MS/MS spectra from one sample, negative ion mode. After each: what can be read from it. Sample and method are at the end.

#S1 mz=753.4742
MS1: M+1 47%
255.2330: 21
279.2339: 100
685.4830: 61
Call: [M+HCOO]- of C40H69O8P; a weak lead is CCC=CCC=CCC=CCCCCCCCC(=O)OC(COC(=O)CCCCCCCC=CCC=CCCCCC)COP(=O)(O)OC or something close to it. This ion alone may not settle the call. (p = 0.68). Eluted at 9.9 min. Collision energy 30.
Assigned peaks: 255.2330 C16H31O2- | 279.2339 C18H31O2-

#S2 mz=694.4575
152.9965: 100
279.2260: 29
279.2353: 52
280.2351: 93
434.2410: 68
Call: Best ion formula, uncertain: C39H66O8P-. The selected precursor is its M+1 isotope peak. Eluted at 10.9 min. Collision energy 30.

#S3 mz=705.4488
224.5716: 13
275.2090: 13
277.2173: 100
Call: Probably PA 35:3, C38H69O8P, as [M+Na-2H]-. This ion alone may not settle the call. (p = 0.83). Eluted at 9.8 min. Collision energy 30.
Assigned peaks: 277.2173 C18H29O2-

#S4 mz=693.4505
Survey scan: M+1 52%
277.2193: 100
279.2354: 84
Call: Best ion formula, uncertain: C37H67NaO8P-. This ion alone may not settle the call. Eluted at 9.8 min. Collision energy 30.

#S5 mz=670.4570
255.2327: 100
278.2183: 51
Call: Tentatively the lipid PA 34:3 (C37H67O8P, [M-H]-). The selected precursor is its M+1 isotope peak. (p = 0.57). Eluted at 9.8 min. Collision energy 30.

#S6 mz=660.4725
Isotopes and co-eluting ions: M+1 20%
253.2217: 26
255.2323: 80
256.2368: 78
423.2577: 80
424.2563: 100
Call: Best ion formula, uncertain: C36H68O8P-. The selected precursor is its M+1 isotope peak. Eluted at 9.8 min. Collision energy 30.

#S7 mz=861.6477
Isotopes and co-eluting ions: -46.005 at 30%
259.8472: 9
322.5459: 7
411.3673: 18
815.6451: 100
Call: Ion formula C47H90NO12-; adduct and structure open. The selected precursor is its M+1 isotope peak. Eluted at 10.5 min. Collision energy 30.

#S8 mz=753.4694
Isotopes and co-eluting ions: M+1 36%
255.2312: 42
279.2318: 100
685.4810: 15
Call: Probably PA 35:2, C38H71O8P, as [M-H+HCOONa]-. This ion alone may not settle the call. (p = 0.81). Eluted at 9.8 min. Collision energy 30.
Assigned peaks: 279.2318 C18H31O2-

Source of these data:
Organism: Ipomoea batatas
Instrument: Shimadzu LCMS-9030
Strain: Atacama
Extract: 80% methanol
Method: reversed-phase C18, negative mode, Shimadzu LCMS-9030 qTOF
Material: leaves
Run details: number: 3; sample source: leaves Biological Replication
Title: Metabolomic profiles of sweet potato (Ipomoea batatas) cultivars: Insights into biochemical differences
